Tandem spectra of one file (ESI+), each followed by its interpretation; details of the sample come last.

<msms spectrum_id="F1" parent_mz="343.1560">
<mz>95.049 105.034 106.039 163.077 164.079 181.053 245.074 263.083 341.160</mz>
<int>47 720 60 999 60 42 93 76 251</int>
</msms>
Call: Main product ions: 163.077 C10H11O2+, 105.034 C7H5O+, 95.049 C6H7O+. Tentatively Di(propylene glycol) dibenzoate, CC(COCC(C)OC(=O)c1ccccc1)OC(=O)c1ccccc1 (C20H22O5, [M+H]+). Likely class: Benzene and substituted derivatives. tR 210 s.
Structure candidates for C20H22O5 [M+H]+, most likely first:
  Di(propylene glycol) dibenzoate, CC(COCC(C)OC(=O)c1ccccc1)OC(=O)c1ccccc1, p=59%
  2-(2-benzoyloxypropoxy)propyl benzoate, CC(COC(=O)c1ccccc1)OCC(C)OC(=O)c1ccccc1, p=11%
  3-(3-benzoyloxypropoxy)propyl benzoate, O=C(OCCCOCCCOC(=O)c1ccccc1)c1ccccc1, p=10%
  2-(1-benzoyloxypropan-2-yloxy)propyl benzoate, CC(COC(=O)c1ccccc1)OC(C)COC(=O)c1ccccc1, p=9%
  something else, p=11%

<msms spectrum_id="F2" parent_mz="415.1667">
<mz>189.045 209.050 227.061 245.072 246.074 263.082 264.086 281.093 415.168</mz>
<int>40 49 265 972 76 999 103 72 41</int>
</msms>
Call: Best ion formula, uncertain: C30H23O2+. Possibly formed in the source. Some main peaks are unassigned, so the spectrum may be mixed. tR 213 s.

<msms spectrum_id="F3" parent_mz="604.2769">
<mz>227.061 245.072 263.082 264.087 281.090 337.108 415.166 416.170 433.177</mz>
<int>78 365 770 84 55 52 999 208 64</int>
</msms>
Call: Ion C30H39N5NaO7+, likely [M+Na]+ of C30H39N5O7; structure open. Another ion of the same compound would help confirm this. tR 213 s.

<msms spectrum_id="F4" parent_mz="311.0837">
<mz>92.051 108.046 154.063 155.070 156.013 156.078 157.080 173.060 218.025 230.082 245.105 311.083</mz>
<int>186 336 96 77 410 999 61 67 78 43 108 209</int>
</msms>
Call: Fragments: 156.078 C6H10N3O2+, 156.013 C6H6NO2S+, 108.046 C6H6NO+, 92.051 C6H6N+. [M+H]+ of C12H14N4O4S, probably Sulfadimethoxine, COc1cc(NS(=O)(=O)c2ccc(N)cc2)nc(OC)n1. Likely class: Benzene and substituted derivatives. tR 231 s.
Structure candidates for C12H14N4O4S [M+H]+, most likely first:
  Sulfadimethoxine, COc1cc(NS(=O)(=O)c2ccc(N)cc2)nc(OC)n1, p=79%
  sulphamoprine, COc1cc(OC)nc(NS(=O)(=O)c2ccc(N)cc2)n1, p=9%
  Sulfadoxine, COc1ncnc(NS(=O)(=O)c2ccc(N)cc2)c1OC, p=5%
  something else, p=7%

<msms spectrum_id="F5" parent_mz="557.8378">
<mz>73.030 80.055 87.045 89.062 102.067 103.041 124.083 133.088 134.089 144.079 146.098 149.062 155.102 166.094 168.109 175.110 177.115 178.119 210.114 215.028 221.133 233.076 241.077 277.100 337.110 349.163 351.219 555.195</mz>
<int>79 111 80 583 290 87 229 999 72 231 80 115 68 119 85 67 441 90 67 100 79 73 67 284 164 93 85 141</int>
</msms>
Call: By mass alone: 146.098 C10H12N+, 89.062 C4H9O2+, 87.045 C4H7O2+, 73.030 C3H5O2+. Often a marker: 89.062 (polyethylene glycol unit); isomers are possible. No confident formula. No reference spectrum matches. tR 241 s.

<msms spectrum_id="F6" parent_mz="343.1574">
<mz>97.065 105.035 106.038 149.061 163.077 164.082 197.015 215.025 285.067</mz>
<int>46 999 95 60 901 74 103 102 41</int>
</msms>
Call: Peaks explained: 163.077 C10H11O2+, 105.035 C7H5O+. Tentatively Di(propylene glycol) dibenzoate, CC(COCC(C)OC(=O)c1ccccc1)OC(=O)c1ccccc1 (C20H22O5, [M+H]+). tR 241 s.
Structure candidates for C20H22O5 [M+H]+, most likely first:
  Di(propylene glycol) dibenzoate, CC(COCC(C)OC(=O)c1ccccc1)OC(=O)c1ccccc1, p=59%
  2-(2-benzoyloxypropoxy)propyl benzoate, CC(COC(=O)c1ccccc1)OCC(C)OC(=O)c1ccccc1, p=11%
  3-(3-benzoyloxypropoxy)propyl benzoate, O=C(OCCCOCCCOC(=O)c1ccccc1)c1ccccc1, p=10%
  2-(1-benzoyloxypropan-2-yloxy)propyl benzoate, CC(COC(=O)c1ccccc1)OC(C)COC(=O)c1ccccc1, p=9%
  something else, p=11%

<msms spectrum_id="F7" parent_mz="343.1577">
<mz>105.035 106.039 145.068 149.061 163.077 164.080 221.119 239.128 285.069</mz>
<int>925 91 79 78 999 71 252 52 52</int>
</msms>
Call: Fragments: 221.119 C13H17O3+, 163.077 C10H11O2+, 105.035 C7H5O+. Tentatively Di(propylene glycol) dibenzoate, CC(COCC(C)OC(=O)c1ccccc1)OC(=O)c1ccccc1 (C20H22O5, [M+H]+). tR 247 s.
Structure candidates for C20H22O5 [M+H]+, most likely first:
  Di(propylene glycol) dibenzoate, CC(COCC(C)OC(=O)c1ccccc1)OC(=O)c1ccccc1, p=59%
  2-(2-benzoyloxypropoxy)propyl benzoate, CC(COC(=O)c1ccccc1)OCC(C)OC(=O)c1ccccc1, p=11%
  3-(3-benzoyloxypropoxy)propyl benzoate, O=C(OCCCOCCCOC(=O)c1ccccc1)c1ccccc1, p=10%
  2-(1-benzoyloxypropan-2-yloxy)propyl benzoate, CC(COC(=O)c1ccccc1)OC(C)COC(=O)c1ccccc1, p=9%
  something else, p=11%

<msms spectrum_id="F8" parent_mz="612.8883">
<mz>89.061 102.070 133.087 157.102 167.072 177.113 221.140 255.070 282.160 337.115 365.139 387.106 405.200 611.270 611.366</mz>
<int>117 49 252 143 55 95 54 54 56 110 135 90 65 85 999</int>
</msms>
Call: By mass alone: 157.102 C12H13+, 89.061 C4H9O2+. No confident formula. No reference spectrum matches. tR 248 s.

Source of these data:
Organism: Homo sapiens
Instrument: maXis
Preparation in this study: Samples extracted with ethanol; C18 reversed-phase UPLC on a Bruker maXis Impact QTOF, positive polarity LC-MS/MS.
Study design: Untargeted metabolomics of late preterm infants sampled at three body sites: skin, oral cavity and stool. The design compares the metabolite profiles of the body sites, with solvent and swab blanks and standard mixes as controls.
Method: C18 RP-UPLC maXis Impact positive mode
Material: feces
Clinical group: healthy late preterm infant
